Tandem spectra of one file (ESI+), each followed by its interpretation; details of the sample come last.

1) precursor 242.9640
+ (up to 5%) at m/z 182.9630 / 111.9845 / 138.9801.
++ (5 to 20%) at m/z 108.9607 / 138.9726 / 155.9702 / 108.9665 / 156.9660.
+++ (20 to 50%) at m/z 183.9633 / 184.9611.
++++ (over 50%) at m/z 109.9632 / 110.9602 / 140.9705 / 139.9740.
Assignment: Reads as inorganic or metal-containing ion. tR 0.3 min.

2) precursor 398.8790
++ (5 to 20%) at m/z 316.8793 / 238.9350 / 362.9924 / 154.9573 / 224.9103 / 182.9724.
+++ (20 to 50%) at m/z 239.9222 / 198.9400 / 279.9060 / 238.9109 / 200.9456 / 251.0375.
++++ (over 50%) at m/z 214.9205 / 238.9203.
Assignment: Reads as inorganic or metal-containing ion. tR 0.4 min.

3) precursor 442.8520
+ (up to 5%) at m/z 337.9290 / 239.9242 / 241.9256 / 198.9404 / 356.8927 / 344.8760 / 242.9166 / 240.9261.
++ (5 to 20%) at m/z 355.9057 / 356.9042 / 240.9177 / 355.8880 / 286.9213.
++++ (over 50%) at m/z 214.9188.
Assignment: Reads as inorganic or metal-containing ion. tR 0.4 min.

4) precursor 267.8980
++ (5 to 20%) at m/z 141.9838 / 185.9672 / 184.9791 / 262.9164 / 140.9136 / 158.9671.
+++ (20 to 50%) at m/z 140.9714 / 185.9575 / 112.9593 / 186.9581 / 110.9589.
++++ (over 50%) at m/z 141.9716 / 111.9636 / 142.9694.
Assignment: Reads as inorganic or metal-containing ion. tR 0.4 min.

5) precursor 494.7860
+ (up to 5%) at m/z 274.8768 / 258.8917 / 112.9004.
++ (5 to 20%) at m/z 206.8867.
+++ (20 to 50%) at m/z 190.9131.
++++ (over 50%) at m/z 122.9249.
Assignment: Reads as inorganic or metal-containing ion. tR 0.4 min.

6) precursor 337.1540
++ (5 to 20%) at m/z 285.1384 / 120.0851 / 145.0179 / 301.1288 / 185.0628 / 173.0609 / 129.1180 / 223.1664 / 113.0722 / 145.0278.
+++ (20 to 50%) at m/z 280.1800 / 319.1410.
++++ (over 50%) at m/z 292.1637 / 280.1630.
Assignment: Tentative composition C20H21N2O3+. Some main peaks are unassigned, so the spectrum may be mixed. tR 2.6 min.

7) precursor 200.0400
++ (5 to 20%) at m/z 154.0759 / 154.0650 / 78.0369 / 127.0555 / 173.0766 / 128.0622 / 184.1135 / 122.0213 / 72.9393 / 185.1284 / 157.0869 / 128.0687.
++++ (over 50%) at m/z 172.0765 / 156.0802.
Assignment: Likely calcium adduct ion: CaC5H12N4S+. tR 4.6 min.

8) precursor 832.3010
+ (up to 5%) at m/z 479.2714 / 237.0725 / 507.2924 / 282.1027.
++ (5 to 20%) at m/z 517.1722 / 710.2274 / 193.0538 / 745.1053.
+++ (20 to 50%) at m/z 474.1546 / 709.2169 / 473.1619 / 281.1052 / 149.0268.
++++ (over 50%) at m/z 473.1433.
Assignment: Tentative composition C40H50NO18+. tR 7.2 min.

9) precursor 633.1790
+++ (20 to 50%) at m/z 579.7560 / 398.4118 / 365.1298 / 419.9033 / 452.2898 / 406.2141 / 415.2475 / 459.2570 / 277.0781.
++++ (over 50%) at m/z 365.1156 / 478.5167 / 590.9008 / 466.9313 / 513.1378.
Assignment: Tentative composition C28H34NaO15+. tR 7.3 min.

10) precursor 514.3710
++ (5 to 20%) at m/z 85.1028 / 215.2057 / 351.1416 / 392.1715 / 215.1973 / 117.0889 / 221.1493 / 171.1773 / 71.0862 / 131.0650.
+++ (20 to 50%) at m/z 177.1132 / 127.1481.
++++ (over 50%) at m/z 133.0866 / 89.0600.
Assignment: Tentative composition C28H52NO7+. tR 9.0 min.

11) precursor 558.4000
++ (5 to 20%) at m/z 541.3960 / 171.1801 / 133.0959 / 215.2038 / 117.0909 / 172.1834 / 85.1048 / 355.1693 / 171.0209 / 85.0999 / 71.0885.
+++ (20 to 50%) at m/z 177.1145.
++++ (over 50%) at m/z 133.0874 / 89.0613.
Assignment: Tentative composition C30H56NO8+. tR 9.0 min.

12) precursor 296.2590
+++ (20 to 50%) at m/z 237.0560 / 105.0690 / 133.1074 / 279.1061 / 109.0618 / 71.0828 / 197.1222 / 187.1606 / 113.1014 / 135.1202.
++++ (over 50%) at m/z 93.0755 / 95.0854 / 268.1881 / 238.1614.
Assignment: Tentative composition C18H34NO2+. tR 9.1 min.

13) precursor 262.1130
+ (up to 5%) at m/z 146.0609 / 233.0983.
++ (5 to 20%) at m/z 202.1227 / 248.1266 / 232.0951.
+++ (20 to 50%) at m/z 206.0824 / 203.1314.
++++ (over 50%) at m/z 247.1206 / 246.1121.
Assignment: Likely calcium adduct ion: CaC10H24NO2S+. tR 9.3 min.

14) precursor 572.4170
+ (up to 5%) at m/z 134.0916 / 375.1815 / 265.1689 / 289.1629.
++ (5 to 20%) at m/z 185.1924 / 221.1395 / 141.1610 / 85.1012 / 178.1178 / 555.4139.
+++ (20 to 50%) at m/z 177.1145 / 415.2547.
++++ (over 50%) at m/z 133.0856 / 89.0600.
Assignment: Tentative composition C31H58NO8+. A better scan would help confirm this. tR 9.5 min.

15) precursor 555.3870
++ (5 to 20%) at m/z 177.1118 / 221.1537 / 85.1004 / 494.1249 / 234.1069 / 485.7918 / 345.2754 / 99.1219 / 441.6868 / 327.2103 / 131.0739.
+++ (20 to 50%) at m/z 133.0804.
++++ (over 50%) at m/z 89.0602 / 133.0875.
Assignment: Tentative composition C31H55O8+. tR 9.5 min.
Ranked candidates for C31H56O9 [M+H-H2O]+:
CCCCCCCCCc1ccc(OCCOCCOCCOCCOCCOCCOCCOCCO)cc1: 15%
not listed: 85%

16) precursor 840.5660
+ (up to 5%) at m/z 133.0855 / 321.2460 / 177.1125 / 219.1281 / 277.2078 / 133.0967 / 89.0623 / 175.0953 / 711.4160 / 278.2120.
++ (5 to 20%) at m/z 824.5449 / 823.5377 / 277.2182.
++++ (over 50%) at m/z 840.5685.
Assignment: Mass differences fit NH3 to 823.5377. Tentative composition C42H82NO15+. A better scan would help confirm this. tR 9.8 min.

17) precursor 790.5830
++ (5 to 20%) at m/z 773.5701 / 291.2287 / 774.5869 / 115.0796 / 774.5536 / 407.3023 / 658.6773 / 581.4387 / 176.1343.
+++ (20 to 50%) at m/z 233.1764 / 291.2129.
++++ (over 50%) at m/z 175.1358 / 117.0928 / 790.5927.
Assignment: Tentative composition C39H84NO14+. A better scan would help confirm this. tR 9.9 min.

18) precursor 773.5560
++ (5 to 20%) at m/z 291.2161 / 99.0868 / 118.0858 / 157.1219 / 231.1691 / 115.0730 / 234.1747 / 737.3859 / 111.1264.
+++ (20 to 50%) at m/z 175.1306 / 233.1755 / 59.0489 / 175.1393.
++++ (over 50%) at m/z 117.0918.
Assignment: Tentative composition C39H81O14+. This ion alone may not settle the call. tR 9.9 min.

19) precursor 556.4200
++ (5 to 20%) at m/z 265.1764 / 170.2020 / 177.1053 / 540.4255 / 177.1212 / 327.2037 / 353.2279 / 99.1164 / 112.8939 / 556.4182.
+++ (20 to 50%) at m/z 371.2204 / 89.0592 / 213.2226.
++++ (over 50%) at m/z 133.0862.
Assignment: Tentative composition C31H58NO7+. tR 10.2 min.

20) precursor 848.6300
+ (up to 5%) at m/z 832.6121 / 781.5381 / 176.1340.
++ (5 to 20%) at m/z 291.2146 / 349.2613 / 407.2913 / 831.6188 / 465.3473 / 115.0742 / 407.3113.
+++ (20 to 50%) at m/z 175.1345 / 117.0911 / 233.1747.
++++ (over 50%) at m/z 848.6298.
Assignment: [M+NH4]+ of C42H86O15, probably CC(O)COC(C)COC(C)COC(C)COC(C)COC(C)COC(C)COC(C)COC(C)COC(C)COC(C)COC(C)COC(C)COC(C)CO. tR 10.3 min.
Ranked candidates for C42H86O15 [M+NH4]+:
CC(O)COC(C)COC(C)COC(C)COC(C)COC(C)COC(C)COC(C)COC(C)COC(C)COC(C)COC(C)COC(C)COC(C)CO: 71%
not listed: 29%

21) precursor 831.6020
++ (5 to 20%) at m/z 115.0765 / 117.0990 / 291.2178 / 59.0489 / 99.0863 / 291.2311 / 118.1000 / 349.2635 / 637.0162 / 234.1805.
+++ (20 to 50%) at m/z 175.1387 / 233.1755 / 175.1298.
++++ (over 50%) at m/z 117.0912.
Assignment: [M+H]+ of C42H86O15, probably CC(O)COC(C)COC(C)COC(C)COC(C)COC(C)COC(C)COC(C)COC(C)COC(C)COC(C)COC(C)COC(C)COC(C)CO. tR 10.4 min.
Ranked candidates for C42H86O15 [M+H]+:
CC(O)COC(C)COC(C)COC(C)COC(C)COC(C)COC(C)COC(C)COC(C)COC(C)COC(C)COC(C)COC(C)COC(C)CO: 73%
not listed: 27%

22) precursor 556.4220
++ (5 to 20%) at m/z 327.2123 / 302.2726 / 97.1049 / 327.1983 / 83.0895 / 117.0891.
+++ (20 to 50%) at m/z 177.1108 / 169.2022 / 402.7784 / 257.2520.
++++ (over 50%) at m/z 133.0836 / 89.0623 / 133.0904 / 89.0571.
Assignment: Tentative composition C31H58NO7+. A better scan would help confirm this. tR 10.6 min.

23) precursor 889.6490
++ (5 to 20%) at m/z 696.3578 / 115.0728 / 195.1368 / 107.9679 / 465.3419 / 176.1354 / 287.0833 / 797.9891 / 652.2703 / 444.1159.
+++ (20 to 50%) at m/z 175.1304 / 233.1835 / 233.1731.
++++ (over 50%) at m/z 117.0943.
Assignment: Tentative composition C45H93O16+. Some main peaks are unassigned, so the spectrum may be mixed. tR 10.7 min.

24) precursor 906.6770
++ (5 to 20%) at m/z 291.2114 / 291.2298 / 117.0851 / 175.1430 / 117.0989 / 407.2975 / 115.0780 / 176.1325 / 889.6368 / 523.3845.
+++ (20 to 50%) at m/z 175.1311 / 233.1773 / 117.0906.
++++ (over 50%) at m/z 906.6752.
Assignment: Tentative composition C45H96NO16+. This ion alone may not settle the call. tR 10.7 min.

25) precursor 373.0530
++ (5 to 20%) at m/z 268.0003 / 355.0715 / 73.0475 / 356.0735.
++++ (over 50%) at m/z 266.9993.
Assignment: Reads as siloxane background ion. tR 11.1 min.

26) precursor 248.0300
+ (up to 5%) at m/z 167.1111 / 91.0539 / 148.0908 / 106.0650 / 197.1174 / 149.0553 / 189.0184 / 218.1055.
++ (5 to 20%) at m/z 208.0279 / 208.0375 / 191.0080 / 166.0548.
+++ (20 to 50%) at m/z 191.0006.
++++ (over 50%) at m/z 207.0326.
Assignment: Reads as siloxane background ion. tR 13.2 min.

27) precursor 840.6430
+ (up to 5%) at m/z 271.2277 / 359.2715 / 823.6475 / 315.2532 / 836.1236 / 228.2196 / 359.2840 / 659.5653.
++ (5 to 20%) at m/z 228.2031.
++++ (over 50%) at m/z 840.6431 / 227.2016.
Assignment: [M+NH4]+ of C44H86O13; probably CCCCCCCCCCCC(=O)OCCOCCOCCOCCOCCOCCOCCOCCOCCOCCOC(=O)CCCCCCCCCCC or a near isomer. tR 13.4 min.
Ranked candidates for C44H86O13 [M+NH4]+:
CCCCCCCCCCCC(=O)OCCOCCOCCOCCOCCOCCOCCOCCOCCOCCOC(=O)CCCCCCCCCCC: 78%
not listed: 22%

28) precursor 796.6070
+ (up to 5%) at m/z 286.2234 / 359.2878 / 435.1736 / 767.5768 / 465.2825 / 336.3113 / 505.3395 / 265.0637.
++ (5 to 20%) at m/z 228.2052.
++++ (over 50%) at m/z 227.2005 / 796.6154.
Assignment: [M+NH4]+ of C42H82O12; a weak lead is CCCCCCCCCCCC(=O)OCCOCCOCCOCCOCCOCCOCCOCCOCCOC(=O)CCCCCCCCCCC or something close to it. tR 13.4 min.
Ranked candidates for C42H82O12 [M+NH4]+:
CCCCCCCCCCCC(=O)OCCOCCOCCOCCOCCOCCOCCOCCOCCOC(=O)CCCCCCCCCCC: 54%
CCCCCCCCCCCCCC(=O)OCCOCCOCCOCCOCCOCCOCCOCCOCCOC(=O)CCCCCCCCC (in silico): 3%
not listed: 43%

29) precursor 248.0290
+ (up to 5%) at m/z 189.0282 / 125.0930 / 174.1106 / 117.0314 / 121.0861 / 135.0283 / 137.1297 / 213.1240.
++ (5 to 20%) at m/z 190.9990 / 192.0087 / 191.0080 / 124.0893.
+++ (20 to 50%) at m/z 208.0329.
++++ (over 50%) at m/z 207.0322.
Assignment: Reads as siloxane background ion. tR 13.7 min.

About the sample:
Source given for the study: cover crops
Preparation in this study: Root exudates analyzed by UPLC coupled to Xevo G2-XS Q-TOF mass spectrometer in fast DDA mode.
Run details: material: root exudate
Dataset: CoverCrop RootExudates LCMS/MS DDA
